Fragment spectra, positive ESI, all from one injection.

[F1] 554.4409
m/z 81.0701, intensità 49 (C6H9+)
m/z 89.0598, intensità 23
m/z 95.0857, intensità 20 (C7H11+)
m/z 99.0441, intensità 18 (C5H7O2+)
m/z 101.0599, intensità 19 (C5H9O2+)
m/z 149.0963, intensità 33
m/z 151.0754, intensità 22 (C9H11O2+)
m/z 153.0912, intensità 19 (C9H13O2+)
m/z 167.1068, intensità 50 (C10H15O2+)
m/z 183.1018, intensità 34 (C10H15O3+)
m/z 191.1068, intensità 28 (C12H15O2+)
m/z 195.1014, intensità 22 (C11H15O3+)
m/z 209.1174, intensità 100 (C12H17O3+)
m/z 493.3896, intensità 54 (C30H53O5+ (loss of C2H7NO))
Ion formula probably C32H60NO6+. This ion alone may not settle the call. Retention time: 6.1 min.

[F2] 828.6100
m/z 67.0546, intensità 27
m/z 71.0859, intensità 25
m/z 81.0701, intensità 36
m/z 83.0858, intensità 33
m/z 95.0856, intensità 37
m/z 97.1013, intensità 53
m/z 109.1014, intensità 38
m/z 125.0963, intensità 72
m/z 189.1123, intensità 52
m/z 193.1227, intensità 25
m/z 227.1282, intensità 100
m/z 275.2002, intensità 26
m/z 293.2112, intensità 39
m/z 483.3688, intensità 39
Fragments with one fitting formula: 109.1014 C8H13+, 97.1013 C7H13+, 95.0856 C7H11+, 83.0858 C6H11+, 81.0701 C6H9+, 71.0859 C5H11+, 67.0546 C5H7+. Retention time: 6.1 min.

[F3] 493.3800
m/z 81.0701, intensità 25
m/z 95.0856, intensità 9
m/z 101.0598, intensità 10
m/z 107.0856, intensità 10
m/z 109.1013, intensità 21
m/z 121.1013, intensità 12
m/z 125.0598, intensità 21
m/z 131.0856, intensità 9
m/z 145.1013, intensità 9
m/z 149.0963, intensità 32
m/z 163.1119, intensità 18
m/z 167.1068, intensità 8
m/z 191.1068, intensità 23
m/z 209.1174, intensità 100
Fragments with one fitting formula: 145.1013 C11H13+, 131.0856 C10H11+, 109.1013 C8H13+, 107.0856 C8H11+, 95.0856 C7H11+, 81.0701 C6H9+. Tentative formulas, best first: C30H54O3P+ (score 0.25, explains 100%). Retention time: 6.1 min.

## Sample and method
Species: Homo sapiens
Instrument: Q Exactive
Material: oral cavity
Method: C18 positive ESI, Q Exactive
Clinical group: healthy
Extract: ethanol-water (9:1)
Title: Amerindians UrbanizationGradient
